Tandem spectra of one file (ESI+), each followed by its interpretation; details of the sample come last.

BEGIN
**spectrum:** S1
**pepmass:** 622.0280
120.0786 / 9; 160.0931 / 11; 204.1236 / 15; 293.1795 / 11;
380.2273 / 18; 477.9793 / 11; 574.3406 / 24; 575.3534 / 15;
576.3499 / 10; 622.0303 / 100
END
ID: No confident match or formula. Retention 165 s.

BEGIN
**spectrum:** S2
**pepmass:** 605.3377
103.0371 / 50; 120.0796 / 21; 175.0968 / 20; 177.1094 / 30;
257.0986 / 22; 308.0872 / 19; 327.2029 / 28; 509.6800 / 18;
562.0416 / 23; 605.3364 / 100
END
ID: Small ions: 103.0371 C4H7O3+. Retention 179 s.

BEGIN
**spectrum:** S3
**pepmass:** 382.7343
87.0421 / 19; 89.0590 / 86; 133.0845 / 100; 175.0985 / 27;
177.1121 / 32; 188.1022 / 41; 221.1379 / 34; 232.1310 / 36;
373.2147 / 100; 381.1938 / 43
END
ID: Small ions: 89.0590 C4H9O2+, 87.0421 C4H7O2+. Often a marker: 89.0590 (polyethylene glycol unit); isomers are possible. Retention 188 s.

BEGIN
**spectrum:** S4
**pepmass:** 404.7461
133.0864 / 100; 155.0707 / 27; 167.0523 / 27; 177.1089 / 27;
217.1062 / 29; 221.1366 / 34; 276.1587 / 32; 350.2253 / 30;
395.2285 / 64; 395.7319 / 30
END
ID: No confident match or formula. Retention 191 s.

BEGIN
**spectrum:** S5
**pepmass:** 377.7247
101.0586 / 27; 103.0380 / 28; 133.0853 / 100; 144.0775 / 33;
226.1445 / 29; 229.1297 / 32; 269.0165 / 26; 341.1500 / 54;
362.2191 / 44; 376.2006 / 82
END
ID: Small ions: 103.0380 C4H7O3+. Retention 191 s.

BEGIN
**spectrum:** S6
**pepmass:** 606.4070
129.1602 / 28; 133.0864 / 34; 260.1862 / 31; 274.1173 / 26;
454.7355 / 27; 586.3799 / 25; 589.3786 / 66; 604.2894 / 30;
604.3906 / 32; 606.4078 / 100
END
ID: Candidate ion formulas, none certain: C33H56N3O7+, score 0.12. Mass differences fit NH3 to 589.3786. Retention 204 s.

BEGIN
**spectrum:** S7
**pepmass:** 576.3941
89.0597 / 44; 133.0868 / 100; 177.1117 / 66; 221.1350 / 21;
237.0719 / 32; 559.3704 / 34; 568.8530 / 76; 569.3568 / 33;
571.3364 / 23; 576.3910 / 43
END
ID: Mass differences fit NH3 to 559.3704. Small ions: 89.0597 C4H9O2+. Often a marker: 89.0597 (polyethylene glycol unit); isomers are possible. Retention 212 s.

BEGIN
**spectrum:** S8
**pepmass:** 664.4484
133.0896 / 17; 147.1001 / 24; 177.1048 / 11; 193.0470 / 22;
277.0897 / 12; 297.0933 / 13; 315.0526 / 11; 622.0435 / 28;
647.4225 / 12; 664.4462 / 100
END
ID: Mass differences fit NH3 to 647.4225. Retention 217 s.

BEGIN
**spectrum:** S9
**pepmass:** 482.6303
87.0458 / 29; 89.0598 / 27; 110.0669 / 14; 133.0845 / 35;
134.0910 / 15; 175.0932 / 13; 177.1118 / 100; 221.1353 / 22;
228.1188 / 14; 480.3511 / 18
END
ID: Small ions: 89.0598 C4H9O2+, 87.0458 C4H7O2+. Often a marker: 89.0598 (polyethylene glycol unit); isomers are possible. Retention 224 s.

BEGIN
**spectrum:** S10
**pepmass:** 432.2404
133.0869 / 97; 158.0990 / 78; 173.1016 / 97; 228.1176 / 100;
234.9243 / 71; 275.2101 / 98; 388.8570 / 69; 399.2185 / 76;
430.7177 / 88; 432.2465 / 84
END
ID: Unknown. Retention 226 s.

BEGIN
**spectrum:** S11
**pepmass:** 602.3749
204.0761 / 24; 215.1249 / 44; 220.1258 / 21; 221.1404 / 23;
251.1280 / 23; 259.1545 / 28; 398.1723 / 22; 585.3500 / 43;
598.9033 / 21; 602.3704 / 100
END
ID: Best ion formula, uncertain: C27H56NO13+. This ion alone may not settle the call. Estimated probability 0.61. Retention 233 s.
Peaks: 251.1280 C14H19O4+; 259.1545 C13H23O5+; 585.3500 C27H53O13+ (loss of NH3); 602.3704 precursor

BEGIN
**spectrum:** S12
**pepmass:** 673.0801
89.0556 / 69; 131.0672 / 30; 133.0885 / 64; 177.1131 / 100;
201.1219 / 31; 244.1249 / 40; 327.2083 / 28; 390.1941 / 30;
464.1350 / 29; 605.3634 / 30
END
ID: Unassigned. Retention 240 s.

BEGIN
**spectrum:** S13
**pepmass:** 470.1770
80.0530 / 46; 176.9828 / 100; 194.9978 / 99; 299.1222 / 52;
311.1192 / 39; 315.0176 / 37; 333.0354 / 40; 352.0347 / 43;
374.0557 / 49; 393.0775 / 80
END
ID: Not annotated. Retention 253 s.

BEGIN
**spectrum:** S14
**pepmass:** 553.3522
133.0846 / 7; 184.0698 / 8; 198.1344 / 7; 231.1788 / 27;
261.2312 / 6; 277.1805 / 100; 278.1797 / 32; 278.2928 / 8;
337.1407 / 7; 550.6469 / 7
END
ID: Likely formula C17H24O3 ([2M+H]+, ion C34H49O6+). This ion alone may not settle the call. Estimated probability 0.88. Retention 257 s.
Peaks: 277.1805 C17H25O3+; 337.1407 C21H21O4+

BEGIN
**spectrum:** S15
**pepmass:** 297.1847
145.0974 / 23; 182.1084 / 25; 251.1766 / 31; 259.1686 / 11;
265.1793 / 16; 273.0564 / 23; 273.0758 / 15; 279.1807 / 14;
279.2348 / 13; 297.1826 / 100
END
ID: Best ion formula, uncertain: C20H25O2+. Retention 259 s.

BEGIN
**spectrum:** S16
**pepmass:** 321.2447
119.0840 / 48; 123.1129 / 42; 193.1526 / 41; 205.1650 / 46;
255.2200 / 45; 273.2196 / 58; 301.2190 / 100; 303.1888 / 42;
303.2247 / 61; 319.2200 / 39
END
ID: Best ion formula, uncertain: C20H33O3+. Some main peaks are unassigned, so the spectrum may be mixed. Retention 265 s.

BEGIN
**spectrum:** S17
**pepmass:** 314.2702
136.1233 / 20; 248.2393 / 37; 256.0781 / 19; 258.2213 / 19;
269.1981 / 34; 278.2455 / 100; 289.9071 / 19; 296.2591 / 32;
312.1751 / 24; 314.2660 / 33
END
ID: Best ion formula, uncertain: C18H36NO3+. Retention 270 s.

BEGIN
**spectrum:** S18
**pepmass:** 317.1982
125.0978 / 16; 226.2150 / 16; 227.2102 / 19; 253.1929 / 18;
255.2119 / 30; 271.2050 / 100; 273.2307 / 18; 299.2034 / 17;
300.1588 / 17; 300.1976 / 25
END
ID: Small ions: 125.0978 C8H13O+. Retention 275 s.

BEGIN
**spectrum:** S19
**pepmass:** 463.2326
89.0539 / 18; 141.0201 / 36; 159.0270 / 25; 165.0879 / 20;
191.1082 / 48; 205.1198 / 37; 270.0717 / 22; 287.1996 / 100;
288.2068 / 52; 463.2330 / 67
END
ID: Mass differences fit C6H8O6 to 287.1996. Retention 296 s.

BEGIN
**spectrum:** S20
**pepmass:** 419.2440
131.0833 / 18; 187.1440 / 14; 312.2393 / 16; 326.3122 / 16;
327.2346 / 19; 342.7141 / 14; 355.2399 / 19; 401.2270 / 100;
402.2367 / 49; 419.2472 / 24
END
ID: Likely formula C24H34O6 ([M+H]+, ion C24H35O6+). This scan alone may not settle the call. Estimated probability 0.72. Retention 308 s.
Peaks: 327.2346 C22H31O2+ (loss of C2H4O4); 401.2270 C24H33O5+ (loss of H2O); 419.2472 precursor

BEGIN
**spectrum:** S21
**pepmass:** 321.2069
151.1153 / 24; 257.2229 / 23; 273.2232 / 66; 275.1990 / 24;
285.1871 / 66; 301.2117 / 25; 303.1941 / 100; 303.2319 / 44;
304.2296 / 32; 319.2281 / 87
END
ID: Best ion formula, uncertain: C19H29O4+. Retention 322 s.

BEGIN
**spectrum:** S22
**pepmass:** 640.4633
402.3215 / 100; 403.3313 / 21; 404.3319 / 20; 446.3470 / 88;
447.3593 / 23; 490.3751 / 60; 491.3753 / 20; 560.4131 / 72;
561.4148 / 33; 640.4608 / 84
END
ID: Candidate ion formulas, none certain: C36H67NO6P+, score 0.33; C39H62NO6+, score 0.24. Retention 324 s.

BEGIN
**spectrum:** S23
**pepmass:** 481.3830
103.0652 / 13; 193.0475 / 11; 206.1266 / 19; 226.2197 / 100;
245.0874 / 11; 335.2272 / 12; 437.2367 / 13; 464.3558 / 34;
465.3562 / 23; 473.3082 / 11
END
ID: Best ion formula, uncertain: C24H53N2O7+. This ion alone may not settle the call. Some main peaks are unassigned, so the spectrum may be mixed. Retention 327 s.

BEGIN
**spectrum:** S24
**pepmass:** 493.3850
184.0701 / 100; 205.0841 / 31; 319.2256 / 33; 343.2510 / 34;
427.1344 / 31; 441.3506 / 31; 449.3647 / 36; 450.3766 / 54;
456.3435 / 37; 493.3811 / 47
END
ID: Mass differences fit HNCO to 450.3766. Retention 345 s.

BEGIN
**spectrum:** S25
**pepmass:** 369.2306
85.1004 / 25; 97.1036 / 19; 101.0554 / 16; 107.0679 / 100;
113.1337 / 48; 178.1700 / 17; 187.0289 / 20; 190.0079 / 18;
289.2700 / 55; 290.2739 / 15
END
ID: Small ions: 113.1337 C8H17+, 85.1004 C6H13+. Retention 367 s.

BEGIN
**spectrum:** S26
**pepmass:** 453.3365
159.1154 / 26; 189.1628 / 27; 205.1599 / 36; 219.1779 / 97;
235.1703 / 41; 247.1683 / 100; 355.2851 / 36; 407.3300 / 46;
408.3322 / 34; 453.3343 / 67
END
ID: Best ion formula, uncertain: C30H45O3+. Some main peaks are unassigned, so the spectrum may be mixed. Retention 369 s.

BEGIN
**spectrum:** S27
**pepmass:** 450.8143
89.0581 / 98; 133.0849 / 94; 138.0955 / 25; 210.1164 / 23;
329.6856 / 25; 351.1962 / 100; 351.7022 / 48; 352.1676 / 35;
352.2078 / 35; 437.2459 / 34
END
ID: Small ions: 89.0581 C4H9O2+. Often a marker: 89.0581 (polyethylene glycol unit); isomers are possible. Retention 407 s.

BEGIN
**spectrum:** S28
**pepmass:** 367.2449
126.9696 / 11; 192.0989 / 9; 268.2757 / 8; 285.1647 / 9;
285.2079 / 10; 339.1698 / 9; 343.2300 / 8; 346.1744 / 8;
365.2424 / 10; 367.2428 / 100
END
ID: The ion is C19H36NaO5+. This ion alone may not settle the call. Retention 422 s.

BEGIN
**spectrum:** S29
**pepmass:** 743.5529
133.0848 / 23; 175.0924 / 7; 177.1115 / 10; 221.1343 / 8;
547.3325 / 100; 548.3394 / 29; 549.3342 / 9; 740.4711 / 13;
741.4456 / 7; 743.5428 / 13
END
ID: Best ion formula, uncertain: C38H79O13+. This ion alone may not settle the call. Estimated probability 0.52. Retention 429 s.
Peaks: 133.0848 C6H13O3+; 177.1115 C8H17O4+; 221.1343 C17H17+; 547.3325 C24H51O13+; 743.5428 precursor

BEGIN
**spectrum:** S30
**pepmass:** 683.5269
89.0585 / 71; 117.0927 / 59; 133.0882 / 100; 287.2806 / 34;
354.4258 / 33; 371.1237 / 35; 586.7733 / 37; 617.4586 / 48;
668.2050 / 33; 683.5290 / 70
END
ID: Best ion formula, uncertain: C36H75O11+. Some main peaks are unassigned, so the spectrum may be mixed. Retention 476 s.

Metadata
Organism: Homo sapiens
Acquired on: maXis
Preparation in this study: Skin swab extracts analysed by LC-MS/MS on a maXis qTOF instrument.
Material: skin swab extract
Title: skin swabs
